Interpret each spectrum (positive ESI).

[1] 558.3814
83.050 ... 5.9 (C5H7O+)
94.066 ... 5.2 (C6H8N+)
95.049 ... 3.7 (C6H7O+)
96.081 ... 18.4 (C6H10N+)
107.086 ... 4.3 (C8H11+)
109.102 ... 3.0 (C8H13+)
111.044 ... 3.8 (C6H7O2+)
113.060 ... 3.0 (C6H9O2+)
119.086 ... 4.1 (C9H11+)
121.065 ... 3.2 (C8H9O+)
125.060 ... 3.0 (C7H9O2+)
131.086 ... 3.8 (C10H11+)
135.080 ... 4.3 (C9H11O+)
137.060 ... 3.2 (C8H9O2+)
147.080 ... 3.4 (C10H11O+)
148.112 ... 28.5 (C10H14N+)
149.096 ... 3.4 (C10H13O+)
149.116 ... 3.2
150.128 ... 3.1 (C10H16N+)
151.076 ... 4.6 (C9H11O2+)
161.096 ... 3.7 (C11H13O+)
163.075 ... 4.0 (C10H11O2+)
165.091 ... 3.0 (C10H13O2+)
166.123 ... 3.9 (C10H16NO+)
167.071 ... 3.6 (C9H11O3+)
173.096 ... 3.0 (C12H13O+)
175.075 ... 3.6 (C11H11O2+)
175.112 ... 3.4 (C12H15O+)
191.070 ... 3.1 (C11H11O3+)
197.096 ... 3.7 (C14H13O+)
209.122 ... 3.8
221.082 ... 2.9 (C12H13O4+)
283.097 ... 3.1 (C17H15O4+)
463.162 ... 3.7
473.182 ... 3.0
558.380 ... 100.0 (precursor)
Assignment: Tentative composition C33H52NO6+. Elutes at 7.4 min.

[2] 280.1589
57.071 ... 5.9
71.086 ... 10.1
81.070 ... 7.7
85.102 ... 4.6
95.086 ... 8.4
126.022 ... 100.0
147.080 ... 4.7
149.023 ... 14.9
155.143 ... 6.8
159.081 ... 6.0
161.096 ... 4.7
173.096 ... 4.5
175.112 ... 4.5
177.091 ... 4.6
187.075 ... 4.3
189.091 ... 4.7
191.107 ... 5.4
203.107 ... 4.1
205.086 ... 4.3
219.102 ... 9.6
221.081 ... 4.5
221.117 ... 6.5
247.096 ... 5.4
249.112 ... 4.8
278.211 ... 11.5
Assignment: Low-mass fragments fit 95.086 C7H11+, 81.070 C6H9+, 71.086 C5H11+, 57.071 C4H9+. Formula candidates: C12H26NO4S+ (62% of fragment height). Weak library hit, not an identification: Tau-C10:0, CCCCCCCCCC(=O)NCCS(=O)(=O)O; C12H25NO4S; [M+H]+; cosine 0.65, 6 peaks. Elutes at 7.5 min.

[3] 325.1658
83.050 ... 33.0 (C5H7O+)
105.070 ... 67.7 (C8H9+)
109.065 ... 26.9 (C7H9O+)
119.086 ... 27.3 (C9H11+)
133.101 ... 31.9 (C10H13+)
147.081 ... 28.1 (C10H11O+)
151.075 ... 36.8 (C9H11O2+)
159.081 ... 30.5 (C11H11O+)
161.096 ... 30.7 (C11H13O+)
163.075 ... 56.4 (C10H11O2+)
165.091 ... 33.5 (C10H13O2+)
173.096 ... 30.7 (C12H13O+)
175.076 ... 31.5 (C11H11O2+)
177.091 ... 29.8 (C11H13O2+)
187.112 ... 52.5 (C13H15O+)
189.091 ... 42.5 (C12H13O2+)
191.070 ... 34.2 (C11H11O3+)
191.107 ... 31.0 (C12H15O2+)
193.086 ... 31.2 (C11H13O3+)
203.107 ... 33.6 (C13H15O2+)
205.086 ... 36.3 (C12H13O3+)
205.122 ... 41.6 (C13H17O2+)
215.107 ... 54.2 (C14H15O2+)
219.102 ... 32.4 (C13H15O3+)
233.117 ... 51.8 (C14H17O3+ (C3H8O3 lost))
237.128 ... 29.9
247.097 ... 32.8 (C14H15O4+ (C3H10O2 lost))
247.133 ... 58.2 (C15H19O3+ (C2H6O3 lost))
249.112 ... 31.4 (C14H17O4+ (C3H8O2 lost))
257.117 ... 31.9 (C16H17O3+ (CH8O3 lost))
265.123 ... 43.6
265.143 ... 31.2 (C15H21O4+ (C2H4O2 lost))
267.138 ... 29.6
275.128 ... 69.8 (C16H19O4+ (CH6O2 lost))
293.138 ... 100.0 (C16H21O5+ (CH4O lost))
325.163 ... 36.9 (precursor)
Assignment: C17H25O6+; most likely C17H24O6 as [M+H]+. No structure assigned. Elutes at 7.5 min.

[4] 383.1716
135.081 ... 53.7 (C9H11O+)
153.055 ... 53.7 (C8H9O3+)
161.096 ... 55.9 (C11H13O+)
173.096 ... 67.7 (C12H13O+)
185.096 ... 62.6 (C13H13O+)
187.112 ... 65.8 (C13H15O+)
189.091 ... 58.3 (C12H13O2+)
201.091 ... 68.5 (C13H13O2+)
213.091 ... 55.5
215.107 ... 69.6 (C14H15O2+)
217.122 ... 62.8 (C14H17O2+)
219.102 ... 54.9 (C13H15O3+)
227.106 ... 57.7
229.122 ... 89.6 (C15H17O2+)
231.102 ... 78.6 (C14H15O3+)
243.102 ... 60.7
245.117 ... 87.1 (C15H17O3+)
247.097 ... 65.6 (C14H15O4+)
255.101 ... 53.5 (C16H15O3+)
257.117 ... 57.8 (C16H17O3+)
259.096 ... 61.1
259.133 ... 63.1 (C16H19O3+)
261.112 ... 63.8 (C15H17O4+)
263.128 ... 54.0 (C15H19O4+)
273.112 ... 100.0 (C16H17O4+)
287.128 ... 56.9 (C17H19O4+ (C2H8O4 lost))
289.144 ... 77.5 (C17H21O4+ (C2H6O4 lost))
291.122 ... 84.2 (C16H19O5+ (C3H8O3 lost))
305.137 ... 93.9
307.154 ... 54.1 (C17H23O5+ (C2H4O3 lost))
333.132 ... 79.6 (C18H21O6+ (CH6O2 lost))
335.148 ... 67.8 (C18H23O6+ (CH4O2 lost))
349.165 ... 66.1
350.162 ... 54.3
351.141 ... 54.1
365.158 ... 75.6
Assignment: Tentative composition C19H27O8+. Elutes at 7.5 min.
Chance of each structure for C19H26O8 [M+H]+: CC(=O)OCC12CC(OC(C)=O)C(C)=CC1OC1C(O)C(O)C2(C)C12CO2 0.13; none of these 0.87

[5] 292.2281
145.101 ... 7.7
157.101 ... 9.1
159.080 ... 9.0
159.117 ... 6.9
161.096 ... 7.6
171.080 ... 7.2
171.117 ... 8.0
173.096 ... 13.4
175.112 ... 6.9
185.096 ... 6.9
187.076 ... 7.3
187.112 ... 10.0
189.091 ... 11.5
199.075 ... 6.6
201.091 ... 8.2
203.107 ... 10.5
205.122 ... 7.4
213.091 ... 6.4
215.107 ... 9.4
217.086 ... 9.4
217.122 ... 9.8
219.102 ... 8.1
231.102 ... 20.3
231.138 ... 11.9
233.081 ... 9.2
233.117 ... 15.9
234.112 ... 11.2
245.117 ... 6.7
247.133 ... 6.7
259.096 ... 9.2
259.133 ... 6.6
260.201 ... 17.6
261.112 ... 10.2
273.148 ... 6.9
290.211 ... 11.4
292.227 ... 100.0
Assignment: Tentative composition C18H30NO2+. Elutes at 7.6 min.

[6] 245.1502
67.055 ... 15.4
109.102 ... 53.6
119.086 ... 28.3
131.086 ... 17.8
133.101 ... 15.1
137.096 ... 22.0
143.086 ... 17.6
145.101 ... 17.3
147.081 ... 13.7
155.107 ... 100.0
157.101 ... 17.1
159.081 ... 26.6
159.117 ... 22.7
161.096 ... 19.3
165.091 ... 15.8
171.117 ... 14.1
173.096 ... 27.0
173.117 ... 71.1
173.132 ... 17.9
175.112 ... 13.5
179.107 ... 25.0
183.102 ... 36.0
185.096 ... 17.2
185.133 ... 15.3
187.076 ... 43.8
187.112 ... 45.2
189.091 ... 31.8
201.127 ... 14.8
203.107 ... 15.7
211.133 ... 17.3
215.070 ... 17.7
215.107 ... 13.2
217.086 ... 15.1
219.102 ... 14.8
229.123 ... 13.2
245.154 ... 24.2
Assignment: Low-mass fragments fit 133.101 C10H13+, 119.086 C9H11+, 109.102 C8H13+, 67.055 C5H7+. Formula candidates: C11H21N2O4+ (55% of fragment height). Elutes at 7.7 min.

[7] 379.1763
157.101 ... 27.5 (C12H13+)
173.096 ... 27.1 (C12H13O+)
189.091 ... 24.6 (C12H13O2+)
199.112 ... 24.6 (C14H15O+)
201.091 ... 26.5 (C13H13O2+)
203.107 ... 26.6 (C13H15O2+)
213.091 ... 29.2 (C14H13O2+)
213.127 ... 26.5 (C15H17O+)
215.107 ... 29.7 (C14H15O2+)
227.107 ... 34.7 (C15H15O2+)
229.122 ... 25.8 (C15H17O2+)
231.102 ... 28.3 (C14H15O3+)
241.122 ... 39.6 (C16H17O2+)
243.102 ... 31.9 (C15H15O3+)
245.117 ... 30.7 (C15H17O3+)
255.138 ... 26.4 (C17H19O2+)
257.117 ... 31.0 (C16H17O3+)
259.097 ... 33.6 (C15H15O4+)
259.133 ... 40.2 (C16H19O3+)
273.112 ... 29.5 (C16H17O4+)
273.148 ... 32.3 (C17H21O3+)
275.127 ... 24.7 (C16H19O4+)
285.148 ... 27.3 (C18H21O3+ (C2H6O4 lost))
287.091 ... 26.8
287.127 ... 43.6 (C17H19O4+ (C3H8O3 lost))
301.143 ... 47.7 (C18H21O4+ (C2H6O3 lost))
303.122 ... 25.2 (C17H19O5+ (C3H8O2 lost))
317.138 ... 27.8 (C18H21O5+ (C2H6O2 lost))
319.152 ... 39.8
329.138 ... 29.3 (C19H21O5+ (CH6O2 lost))
345.169 ... 27.2
347.148 ... 40.7 (C19H23O6+ (CH4O lost))
361.164 ... 36.4 (C20H25O6+ (H2O lost))
377.157 ... 48.7
377.194 ... 36.2
379.174 ... 100.0 (precursor)
Assignment: C20H27O7+; most likely C20H26O7 as [M+H]+. No structure assigned. Elutes at 7.8 min.

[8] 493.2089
83.050 ... 10.5 (C5H7O+)
105.070 ... 12.9 (C8H9+)
107.086 ... 12.7 (C8H11+)
109.065 ... 12.2 (C7H9O+)
119.086 ... 9.3 (C9H11+)
123.081 ... 9.8 (C8H11O+)
135.080 ... 11.9 (C9H11O+)
137.096 ... 9.6 (C9H13O+)
145.101 ... 8.8 (C11H13+)
173.096 ... 12.5 (C12H13O+)
175.075 ... 9.0 (C11H11O2+)
177.091 ... 9.1 (C11H13O2+)
189.091 ... 8.9 (C12H13O2+)
215.107 ... 8.7 (C14H15O2+)
219.102 ... 10.3 (C13H15O3+)
231.101 ... 10.5 (C14H15O3+)
255.101 ... 9.0 (C16H15O3+)
277.123 ... 8.9
279.138 ... 8.9 (C19H19O2+)
281.117 ... 10.0 (C18H17O3+)
297.112 ... 9.0 (C18H17O4+)
299.128 ... 10.9 (C18H19O4+)
301.143 ... 9.0 (C18H21O4+)
311.128 ... 10.7 (C19H19O4+)
315.122 ... 9.0 (C18H19O5+)
337.143 ... 8.7
357.133 ... 9.1 (C20H21O6+)
399.180 ... 8.8 (C23H27O6+ (C2H6O4 lost))
415.174 ... 12.6 (C23H27O7+ (C2H6O3 lost))
443.169 ... 12.6 (C24H27O8+ (CH6O2 lost))
445.185 ... 11.5 (C24H29O8+ (CH4O2 lost))
461.181 ... 13.5 (C24H29O9+ (CH4O lost))
475.196 ... 12.1 (C25H31O9+ (H2O lost))
491.189 ... 24.9
491.226 ... 17.6
493.205 ... 100.0 (precursor)
Assignment: Tentative composition C25H33O10+. Elutes at 7.9 min.

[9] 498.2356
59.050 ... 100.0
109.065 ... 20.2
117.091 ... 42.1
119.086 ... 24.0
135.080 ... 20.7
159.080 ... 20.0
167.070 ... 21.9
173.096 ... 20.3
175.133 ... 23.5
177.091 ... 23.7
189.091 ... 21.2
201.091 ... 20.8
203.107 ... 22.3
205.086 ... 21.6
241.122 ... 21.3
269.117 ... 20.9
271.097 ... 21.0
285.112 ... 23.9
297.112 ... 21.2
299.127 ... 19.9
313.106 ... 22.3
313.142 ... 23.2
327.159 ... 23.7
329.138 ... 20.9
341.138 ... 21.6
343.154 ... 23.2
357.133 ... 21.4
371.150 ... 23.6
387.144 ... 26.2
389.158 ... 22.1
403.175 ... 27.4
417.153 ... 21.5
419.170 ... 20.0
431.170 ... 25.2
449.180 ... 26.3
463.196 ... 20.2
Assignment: Mass differences fit H2O + NH3 to 463.196. Low-mass fragments fit 119.086 C9H11+, 59.050 C3H7O+. Elutes at 8.0 min.

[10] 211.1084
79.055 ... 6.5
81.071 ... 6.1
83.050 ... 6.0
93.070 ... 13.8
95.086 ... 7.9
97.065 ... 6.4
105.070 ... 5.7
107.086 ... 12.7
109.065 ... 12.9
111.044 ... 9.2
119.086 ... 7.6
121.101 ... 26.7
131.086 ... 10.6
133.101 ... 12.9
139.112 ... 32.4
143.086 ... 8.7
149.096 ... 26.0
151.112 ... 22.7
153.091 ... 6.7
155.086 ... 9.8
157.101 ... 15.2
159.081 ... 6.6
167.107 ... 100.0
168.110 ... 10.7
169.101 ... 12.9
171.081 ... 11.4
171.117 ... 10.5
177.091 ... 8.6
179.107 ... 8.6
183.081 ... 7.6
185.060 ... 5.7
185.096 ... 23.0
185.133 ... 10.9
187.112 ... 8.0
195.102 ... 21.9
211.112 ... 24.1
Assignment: Tentative composition C10H15N2O3+. Elutes at 8.1 min.

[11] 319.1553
145.101 ... 17.5 (C11H13+)
157.101 ... 21.3 (C12H13+)
159.117 ... 16.1 (C12H15+)
161.096 ... 16.5 (C11H13O+)
171.117 ... 23.3 (C13H15+)
173.096 ... 22.0 (C12H13O+)
185.096 ... 20.7 (C13H13O+)
185.133 ... 16.7 (C14H17+)
187.112 ... 20.1 (C13H15O+)
189.091 ... 17.2 (C12H13O2+)
199.076 ... 16.7 (C13H11O2+)
199.112 ... 29.2 (C14H15O+)
201.091 ... 21.4 (C13H13O2+)
201.128 ... 18.0 (C14H17O+)
213.091 ... 18.7 (C14H13O2+)
213.127 ... 20.1 (C15H17O+)
215.107 ... 24.5 (C14H15O2+)
217.122 ... 18.3 (C14H17O2+)
227.107 ... 21.7 (C15H15O2+ (C3H8O3 lost))
229.122 ... 20.0 (C15H17O2+ (C3H6O3 lost))
231.102 ... 23.7 (C14H15O3+ (C4H8O2 lost))
231.138 ... 17.6 (C15H19O2+ (C3H4O3 lost))
241.122 ... 22.5 (C16H17O2+ (C2H6O3 lost))
243.102 ... 18.0 (C15H15O3+ (C3H8O2 lost))
243.138 ... 19.4 (C16H19O2+ (C2H4O3 lost))
245.117 ... 23.4 (C15H17O3+ (C3H6O2 lost))
257.153 ... 19.5 (C17H21O2+ (CH2O3 lost))
259.097 ... 27.5 (C15H15O4+ (C3H8O lost))
259.133 ... 47.4 (C16H19O3+ (C2H4O2 lost))
261.112 ... 18.9 (C15H17O4+ (C3H6O lost))
273.148 ... 18.3 (C17H21O3+ (CH2O2 lost))
287.127 ... 27.2 (C17H19O4+ (CH4O lost))
301.143 ... 17.7 (C18H21O4+ (H2O lost))
317.138 ... 16.5
317.174 ... 31.7
319.154 ... 100.0 (precursor)
Assignment: C18H23O5+; most likely C18H22O5 as [M+H]+. No structure assigned. Elutes at 8.2 min.

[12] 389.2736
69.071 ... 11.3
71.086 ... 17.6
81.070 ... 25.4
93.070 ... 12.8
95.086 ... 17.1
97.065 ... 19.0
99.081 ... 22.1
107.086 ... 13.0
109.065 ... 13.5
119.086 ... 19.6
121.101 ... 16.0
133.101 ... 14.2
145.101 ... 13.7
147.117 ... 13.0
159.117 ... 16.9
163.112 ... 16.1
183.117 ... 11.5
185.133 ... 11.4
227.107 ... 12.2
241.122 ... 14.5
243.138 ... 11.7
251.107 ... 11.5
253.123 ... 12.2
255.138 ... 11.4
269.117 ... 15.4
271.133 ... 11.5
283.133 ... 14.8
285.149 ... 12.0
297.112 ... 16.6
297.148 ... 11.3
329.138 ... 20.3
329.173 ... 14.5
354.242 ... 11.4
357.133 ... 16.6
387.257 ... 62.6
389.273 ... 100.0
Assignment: Low-mass fragments fit 159.117 C12H15+, 147.117 C11H15+, 145.101 C11H13+, 133.101 C10H13+, 121.101 C9H13+, 119.086 C9H11+, 109.065 C7H9O+, 107.086 C8H11+, 99.081 C6H11O+, 97.065 C6H9O+, 95.086 C7H11+, 93.070 C7H9+, 81.070 C6H9+, 71.086 C5H11+, 69.071 C5H9+. Formula candidates: C21H41O4S+ (67% of fragment height). Elutes at 8.2 min.

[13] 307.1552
119.086 ... 19.6 (C9H11+)
131.086 ... 19.5 (C10H11+)
133.101 ... 23.6 (C10H13+)
145.101 ... 28.3 (C11H13+)
157.101 ... 19.5 (C12H13+)
159.080 ... 25.7 (C11H11O+)
159.117 ... 26.4 (C12H15+)
161.096 ... 24.1 (C11H13O+)
171.117 ... 19.6 (C13H15+)
173.096 ... 34.2 (C12H13O+)
175.075 ... 19.0 (C11H11O2+)
175.112 ... 19.8 (C12H15O+)
185.096 ... 17.9 (C13H13O+)
187.076 ... 24.9 (C12H11O2+)
187.112 ... 40.9 (C13H15O+)
189.091 ... 23.1 (C12H13O2+)
201.091 ... 23.0 (C13H13O2+)
201.127 ... 23.9 (C14H17O+)
203.107 ... 23.6 (C13H15O2+)
205.122 ... 21.9 (C13H17O2+)
215.107 ... 33.7 (C14H15O2+ (C3H8O3 lost))
217.123 ... 20.2 (C14H17O2+ (C3H6O3 lost))
219.102 ... 21.6 (C13H15O3+ (C4H8O2 lost))
219.138 ... 20.4 (C14H19O2+ (C3H4O3 lost))
229.122 ... 29.7 (C15H17O2+ (C2H6O3 lost))
231.102 ... 20.6 (C14H15O3+ (C3H8O2 lost))
231.138 ... 26.7 (C15H19O2+ (C2H4O3 lost))
233.117 ... 23.9 (C14H17O3+ (C3H6O2 lost))
245.118 ... 17.7 (C15H17O3+ (C2H6O2 lost))
247.096 ... 35.0 (C14H15O4+ (C3H8O lost))
247.133 ... 53.5 (C15H19O3+ (C2H4O2 lost))
274.216 ... 48.7
275.092 ... 18.4
275.127 ... 41.1 (C16H19O4+ (CH4O lost))
305.173 ... 23.8
307.153 ... 100.0 (precursor)
Assignment: C17H23O5+; most likely C17H22O5 as [M+H]+. No structure assigned. Elutes at 8.2 min.

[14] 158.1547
57.071 ... 3.5 (C4H9+)
88.076 ... 0.9 (C4H10NO+ (C5H10 lost))
102.092 ... 21.1 (C5H12NO+ (C4H8 lost))
103.095 ... 1.0
117.070 ... 0.9
129.070 ... 2.0
131.086 ... 3.5
142.078 ... 2.9
158.154 ... 100.0 (precursor)
Assignment: Ion formula C9H20NO+; adduct and structure open. This scan alone may not settle the call. Elutes at 8.2 min.

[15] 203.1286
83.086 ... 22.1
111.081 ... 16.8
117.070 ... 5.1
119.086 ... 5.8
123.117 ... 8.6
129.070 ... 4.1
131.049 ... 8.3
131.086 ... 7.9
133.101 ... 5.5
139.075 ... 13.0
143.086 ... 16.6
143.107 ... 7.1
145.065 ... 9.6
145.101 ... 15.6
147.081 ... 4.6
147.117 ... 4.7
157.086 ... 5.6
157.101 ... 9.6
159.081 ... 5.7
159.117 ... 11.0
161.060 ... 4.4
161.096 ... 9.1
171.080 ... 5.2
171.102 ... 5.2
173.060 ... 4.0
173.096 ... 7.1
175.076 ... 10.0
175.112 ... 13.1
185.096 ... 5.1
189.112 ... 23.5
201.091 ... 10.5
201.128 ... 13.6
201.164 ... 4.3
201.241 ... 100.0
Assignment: C10H19O4+; most likely C10H18O4 as [M+H]+. No structure assigned. Elutes at 8.2 min.

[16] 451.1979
123.081 ... 17.0 (C8H11O+)
203.107 ... 12.8 (C13H15O2+)
227.107 ... 13.4 (C15H15O2+)
239.106 ... 13.9 (C16H15O2+)
241.123 ... 14.9 (C16H17O2+)
253.123 ... 12.8 (C17H17O2+)
269.118 ... 13.5 (C17H17O3+)
269.154 ... 12.4 (C18H21O2+)
283.132 ... 13.4 (C18H19O3+)
297.148 ... 15.1 (C19H21O3+)
299.128 ... 13.5 (C18H19O4+)
311.163 ... 15.3 (C20H23O3+)
313.143 ... 17.3 (C19H21O4+)
315.159 ... 13.1 (C19H23O4+)
327.122 ... 19.3
327.159 ... 13.5 (C20H23O4+)
329.137 ... 13.5
331.152 ... 14.6
341.138 ... 16.1 (C20H21O5+)
343.155 ... 14.2 (C20H23O5+)
357.134 ... 12.8 (C20H21O6+ (C3H10O3 lost))
357.169 ... 15.5 (C21H25O5+ (C2H6O4 lost))
359.150 ... 14.5 (C20H23O6+ (C3H8O3 lost))
373.165 ... 15.6 (C21H25O6+ (C2H6O3 lost))
385.165 ... 16.2 (C22H25O6+ (CH6O3 lost))
389.195 ... 12.9 (C22H29O6+ (CH2O3 lost))
391.174 ... 13.2 (C21H27O7+ (C2H4O2 lost))
401.159 ... 18.1 (C22H25O7+ (CH6O2 lost))
403.175 ... 14.7 (C22H27O7+ (CH4O2 lost))
417.191 ... 14.5
419.170 ... 18.7 (C22H27O8+ (CH4O lost))
433.185 ... 16.9 (C23H29O8+ (H2O lost))
435.201 ... 17.2
449.178 ... 42.2
449.215 ... 26.8
451.194 ... 100.0 (precursor)
Assignment: Tentative composition C23H31O9+. Elutes at 8.3 min.

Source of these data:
Listed for the study as a whole: Synechococcus, environmental samples
Mass spectrometer: Q Exactive HF-X
Preparation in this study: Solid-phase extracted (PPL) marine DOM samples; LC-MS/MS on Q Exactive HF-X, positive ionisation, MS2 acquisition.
Method: positive mode, MS2, Q Exactive HF-X
Data set: DOM Interlab-LCMS 2021 - lab 18
